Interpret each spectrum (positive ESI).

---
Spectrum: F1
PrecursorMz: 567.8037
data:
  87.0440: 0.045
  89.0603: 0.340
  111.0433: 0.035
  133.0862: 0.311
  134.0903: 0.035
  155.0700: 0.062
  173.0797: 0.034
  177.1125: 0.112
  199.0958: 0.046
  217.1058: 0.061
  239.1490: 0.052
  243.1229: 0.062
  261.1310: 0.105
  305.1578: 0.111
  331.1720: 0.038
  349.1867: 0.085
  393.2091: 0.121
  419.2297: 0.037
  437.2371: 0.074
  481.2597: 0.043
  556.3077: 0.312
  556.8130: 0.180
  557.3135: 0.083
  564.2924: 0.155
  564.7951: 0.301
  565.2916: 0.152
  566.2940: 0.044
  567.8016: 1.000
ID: By mass alone: 89.0603 C4H9O2+, 87.0440 C4H7O2+. No confident formula. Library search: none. Observed at 3.4 min.

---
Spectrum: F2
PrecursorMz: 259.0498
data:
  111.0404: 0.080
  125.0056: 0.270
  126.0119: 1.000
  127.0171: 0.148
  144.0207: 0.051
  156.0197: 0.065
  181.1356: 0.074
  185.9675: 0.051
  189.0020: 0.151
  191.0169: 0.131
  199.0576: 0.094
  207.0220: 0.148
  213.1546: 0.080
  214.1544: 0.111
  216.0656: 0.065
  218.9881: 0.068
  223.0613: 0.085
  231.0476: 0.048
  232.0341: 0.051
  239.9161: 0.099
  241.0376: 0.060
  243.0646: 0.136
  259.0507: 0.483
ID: C8H11N4O4S+; most likely C8H10N4O4S as [M+H]+. No structure assigned. A better scan would help confirm this. Observed at 0.7 min.
Annotated peaks: 125.0056 = C6H5OS+; 126.0119 = C4H4N3S+; 259.0507 = C8H11N4O4S+ (precursor)
Chance of each structure for C8H10N4O4S [M+H]+: 0.14 CON=C(C(=O)NCC(=O)O)c1csc(N)n1 (in silico); 0.86 none of these

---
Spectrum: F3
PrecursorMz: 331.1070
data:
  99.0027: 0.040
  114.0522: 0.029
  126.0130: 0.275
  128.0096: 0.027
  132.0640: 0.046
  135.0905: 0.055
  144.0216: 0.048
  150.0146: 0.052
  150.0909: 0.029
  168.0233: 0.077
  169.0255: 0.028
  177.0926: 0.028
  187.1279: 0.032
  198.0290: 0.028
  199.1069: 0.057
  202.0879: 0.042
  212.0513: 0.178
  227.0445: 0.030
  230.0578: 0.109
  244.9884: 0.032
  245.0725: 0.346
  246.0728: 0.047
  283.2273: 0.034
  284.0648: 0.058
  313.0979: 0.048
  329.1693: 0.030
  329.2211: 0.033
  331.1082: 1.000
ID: Neutral losses: H2O to 313.0979. No confident formula. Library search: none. Observed at 2.3 min.

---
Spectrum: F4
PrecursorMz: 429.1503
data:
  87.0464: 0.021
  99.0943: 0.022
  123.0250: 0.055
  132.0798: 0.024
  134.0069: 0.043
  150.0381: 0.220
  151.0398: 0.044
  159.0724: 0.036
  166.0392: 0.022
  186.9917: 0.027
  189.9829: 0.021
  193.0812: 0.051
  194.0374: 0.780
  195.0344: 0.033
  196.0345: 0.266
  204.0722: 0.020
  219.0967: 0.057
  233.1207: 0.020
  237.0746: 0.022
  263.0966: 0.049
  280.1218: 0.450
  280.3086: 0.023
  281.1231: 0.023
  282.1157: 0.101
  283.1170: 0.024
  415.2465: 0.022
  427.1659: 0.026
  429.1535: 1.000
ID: [M+H]+ of C22H25ClN4OS; best candidate, uncertain: CSc1ccccc1C(=N)N1CCN(CCc2cc3c(cc2Cl)NC(=O)C3)CC1. Observed at 3.1 min.
Annotated peaks: 134.0069 = C7H4NS+; 150.0381 = C8H8NS+; 194.0374 = C10H9ClNO+; 195.0344 = C7H7N4OS+; 196.0345 = C13H8S+•; 280.1218 = C14H19ClN3O+; 429.1535 = C22H26ClN4OS+ (precursor)
Chance of each structure for C22H25ClN4OS [M+H]+: 0.62 CSc1ccccc1C(=N)N1CCN(CCc2cc3c(cc2Cl)NC(=O)C3)CC1; 0.38 none of these

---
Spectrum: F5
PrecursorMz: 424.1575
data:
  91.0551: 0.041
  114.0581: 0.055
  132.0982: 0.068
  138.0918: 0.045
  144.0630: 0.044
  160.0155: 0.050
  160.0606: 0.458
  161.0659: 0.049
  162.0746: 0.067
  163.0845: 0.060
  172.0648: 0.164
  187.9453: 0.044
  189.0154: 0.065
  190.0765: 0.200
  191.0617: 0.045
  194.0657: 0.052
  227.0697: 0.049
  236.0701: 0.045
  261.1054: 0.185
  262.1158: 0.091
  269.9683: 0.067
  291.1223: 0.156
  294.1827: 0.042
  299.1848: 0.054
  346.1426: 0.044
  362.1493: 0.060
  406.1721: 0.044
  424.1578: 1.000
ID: By mass alone: 91.0551 C7H7+. No confident formula. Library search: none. Observed at 2.5 min.

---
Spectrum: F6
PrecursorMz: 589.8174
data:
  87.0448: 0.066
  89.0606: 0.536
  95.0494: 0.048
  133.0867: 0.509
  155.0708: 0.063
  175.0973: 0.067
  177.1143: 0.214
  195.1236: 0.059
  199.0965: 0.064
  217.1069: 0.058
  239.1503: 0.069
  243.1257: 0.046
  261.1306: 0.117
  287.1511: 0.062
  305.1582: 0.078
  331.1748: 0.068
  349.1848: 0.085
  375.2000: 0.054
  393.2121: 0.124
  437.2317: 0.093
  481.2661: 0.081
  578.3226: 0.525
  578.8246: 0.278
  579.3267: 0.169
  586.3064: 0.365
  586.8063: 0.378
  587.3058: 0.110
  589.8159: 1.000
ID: By mass alone: 89.0606 C4H9O2+, 87.0448 C4H7O2+. No confident formula. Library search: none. Observed at 3.5 min.

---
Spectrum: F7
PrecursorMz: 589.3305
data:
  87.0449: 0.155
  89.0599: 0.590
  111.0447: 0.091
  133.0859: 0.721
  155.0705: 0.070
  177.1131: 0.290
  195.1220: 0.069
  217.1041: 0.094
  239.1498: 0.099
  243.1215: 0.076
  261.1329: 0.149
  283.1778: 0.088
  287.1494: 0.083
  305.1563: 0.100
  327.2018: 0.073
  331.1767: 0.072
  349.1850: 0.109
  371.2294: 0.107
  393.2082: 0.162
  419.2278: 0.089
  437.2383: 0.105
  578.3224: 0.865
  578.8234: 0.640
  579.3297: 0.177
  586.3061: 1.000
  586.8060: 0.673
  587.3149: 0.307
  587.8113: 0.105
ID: By mass alone: 111.0447 C6H7O2+, 89.0599 C4H9O2+, 87.0449 C4H7O2+. No confident formula. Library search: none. Observed at 3.5 min.

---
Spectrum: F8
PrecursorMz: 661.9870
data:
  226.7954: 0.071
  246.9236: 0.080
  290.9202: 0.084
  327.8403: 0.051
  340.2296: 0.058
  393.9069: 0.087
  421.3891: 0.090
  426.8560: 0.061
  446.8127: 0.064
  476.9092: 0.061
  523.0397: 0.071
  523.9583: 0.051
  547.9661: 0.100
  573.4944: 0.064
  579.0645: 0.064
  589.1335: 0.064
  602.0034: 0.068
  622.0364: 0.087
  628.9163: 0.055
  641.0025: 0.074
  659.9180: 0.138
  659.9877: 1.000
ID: Likely inorganic or metal-containing ion. Observed at 1.2 min.

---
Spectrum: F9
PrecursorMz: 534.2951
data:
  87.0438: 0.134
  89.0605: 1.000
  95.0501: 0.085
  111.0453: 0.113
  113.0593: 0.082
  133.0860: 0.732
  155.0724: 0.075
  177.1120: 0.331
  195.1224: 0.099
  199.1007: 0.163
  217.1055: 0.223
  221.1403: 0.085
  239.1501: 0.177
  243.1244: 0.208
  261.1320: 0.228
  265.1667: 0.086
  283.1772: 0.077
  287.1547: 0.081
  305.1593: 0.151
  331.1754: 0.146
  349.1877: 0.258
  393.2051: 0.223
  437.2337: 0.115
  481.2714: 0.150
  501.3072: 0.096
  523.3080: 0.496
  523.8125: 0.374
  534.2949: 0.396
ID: By mass alone: 111.0453 C6H7O2+, 95.0501 C6H7O+, 89.0605 C4H9O2+, 87.0438 C4H7O2+. No confident formula. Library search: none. Observed at 3.4 min.

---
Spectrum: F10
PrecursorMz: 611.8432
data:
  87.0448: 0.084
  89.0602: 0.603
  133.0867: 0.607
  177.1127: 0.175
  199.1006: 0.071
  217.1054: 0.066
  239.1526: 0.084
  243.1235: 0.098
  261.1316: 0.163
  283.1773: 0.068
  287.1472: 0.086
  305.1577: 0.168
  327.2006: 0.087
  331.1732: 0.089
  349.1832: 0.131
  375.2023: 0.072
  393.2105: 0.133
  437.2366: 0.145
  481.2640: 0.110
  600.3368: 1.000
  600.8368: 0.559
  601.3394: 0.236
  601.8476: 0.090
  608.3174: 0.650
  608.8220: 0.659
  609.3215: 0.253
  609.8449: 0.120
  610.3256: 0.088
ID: By mass alone: 89.0602 C4H9O2+, 87.0448 C4H7O2+. No confident formula. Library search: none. Observed at 3.5 min.

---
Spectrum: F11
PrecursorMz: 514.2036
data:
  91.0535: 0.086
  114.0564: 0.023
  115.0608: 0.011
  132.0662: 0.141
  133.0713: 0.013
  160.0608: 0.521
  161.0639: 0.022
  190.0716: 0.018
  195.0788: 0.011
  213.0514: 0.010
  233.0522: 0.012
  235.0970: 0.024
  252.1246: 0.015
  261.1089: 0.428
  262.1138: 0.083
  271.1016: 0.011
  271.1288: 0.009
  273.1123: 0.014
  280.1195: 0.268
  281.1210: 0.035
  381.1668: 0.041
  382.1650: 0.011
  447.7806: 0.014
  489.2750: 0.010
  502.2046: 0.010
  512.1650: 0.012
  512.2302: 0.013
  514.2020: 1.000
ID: Likely O=C(O)CN(CCN(CC(=O)O)CC(=O)O)CCN(CC(=O)O)C(COCc1ccccc1)C(=O)O (C22H31N3O11, [M+H]+). Likely class: Carboxylic acids and derivatives. Observed at 2.5 min.
Annotated peaks: 114.0564 = C5H8NO2+; 132.0662 = C5H10NO3+; 160.0608 = C6H10NO4+; 235.0970 = C13H15O4+; 261.1089 = C10H17N2O6+; 280.1195 = C14H18NO5+; 381.1668 = C18H25N2O7+; 514.2020 = C22H32N3O11+ (precursor)
Chance of each structure for C22H31N3O11 [M+H]+: 0.72 O=C(O)CN(CCN(CC(=O)O)CC(=O)O)CCN(CC(=O)O)C(COCc1ccccc1)C(=O)O; 0.28 none of these

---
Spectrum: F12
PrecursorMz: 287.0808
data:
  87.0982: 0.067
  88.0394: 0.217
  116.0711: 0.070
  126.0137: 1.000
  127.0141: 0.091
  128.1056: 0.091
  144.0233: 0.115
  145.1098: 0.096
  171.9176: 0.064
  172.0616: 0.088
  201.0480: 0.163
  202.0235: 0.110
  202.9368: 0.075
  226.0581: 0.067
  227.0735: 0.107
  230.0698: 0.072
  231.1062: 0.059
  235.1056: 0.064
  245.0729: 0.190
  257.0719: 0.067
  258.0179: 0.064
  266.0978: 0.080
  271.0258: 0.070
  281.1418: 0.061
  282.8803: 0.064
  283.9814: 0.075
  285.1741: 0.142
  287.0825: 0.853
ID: By mass alone: 116.0711 C5H10NO2+, 88.0394 C3H6NO2+. Formula candidates: C10H15N4O4S+ (score 0.13, explains 57%). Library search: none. Observed at 2.3 min.

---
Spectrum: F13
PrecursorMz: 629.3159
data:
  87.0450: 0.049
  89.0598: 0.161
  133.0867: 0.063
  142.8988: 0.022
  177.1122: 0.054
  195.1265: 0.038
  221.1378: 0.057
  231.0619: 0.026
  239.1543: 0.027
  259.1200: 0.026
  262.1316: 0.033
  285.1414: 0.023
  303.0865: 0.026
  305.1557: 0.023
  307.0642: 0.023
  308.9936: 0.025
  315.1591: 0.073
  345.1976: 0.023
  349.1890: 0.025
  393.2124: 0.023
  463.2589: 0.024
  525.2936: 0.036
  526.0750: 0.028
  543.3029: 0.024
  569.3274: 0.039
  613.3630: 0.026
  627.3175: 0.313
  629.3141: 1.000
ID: By mass alone: 89.0598 C4H9O2+, 87.0450 C4H7O2+. No confident formula. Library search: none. Observed at 3.1 min.

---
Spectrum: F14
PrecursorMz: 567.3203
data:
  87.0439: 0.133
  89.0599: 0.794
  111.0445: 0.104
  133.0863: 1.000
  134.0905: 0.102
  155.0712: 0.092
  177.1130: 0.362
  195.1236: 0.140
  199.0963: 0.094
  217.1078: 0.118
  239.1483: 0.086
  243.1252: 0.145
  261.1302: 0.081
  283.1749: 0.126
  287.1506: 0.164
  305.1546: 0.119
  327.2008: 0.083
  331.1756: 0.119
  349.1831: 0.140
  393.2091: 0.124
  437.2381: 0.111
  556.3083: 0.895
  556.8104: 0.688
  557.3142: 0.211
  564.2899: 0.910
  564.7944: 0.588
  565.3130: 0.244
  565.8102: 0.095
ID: By mass alone: 155.0712 C8H11O3+, 89.0599 C4H9O2+, 87.0439 C4H7O2+. No confident formula. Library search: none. Observed at 3.5 min.

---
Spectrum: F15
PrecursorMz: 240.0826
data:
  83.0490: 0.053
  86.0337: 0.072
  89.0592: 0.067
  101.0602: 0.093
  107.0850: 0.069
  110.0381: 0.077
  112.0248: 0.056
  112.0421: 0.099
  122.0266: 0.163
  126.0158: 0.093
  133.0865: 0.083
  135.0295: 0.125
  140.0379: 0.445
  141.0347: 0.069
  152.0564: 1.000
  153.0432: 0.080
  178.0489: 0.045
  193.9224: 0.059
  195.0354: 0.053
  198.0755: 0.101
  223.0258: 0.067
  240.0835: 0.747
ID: By mass alone: 89.0592 C4H9O2+. No confident formula. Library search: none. Observed at 0.7 min.

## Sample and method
Organism or sample type: Homo sapiens
Instrument: maXis
Study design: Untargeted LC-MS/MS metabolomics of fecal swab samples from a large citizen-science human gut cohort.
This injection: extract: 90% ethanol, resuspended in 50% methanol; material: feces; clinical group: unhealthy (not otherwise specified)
Dataset: AmericanGut3K dataset
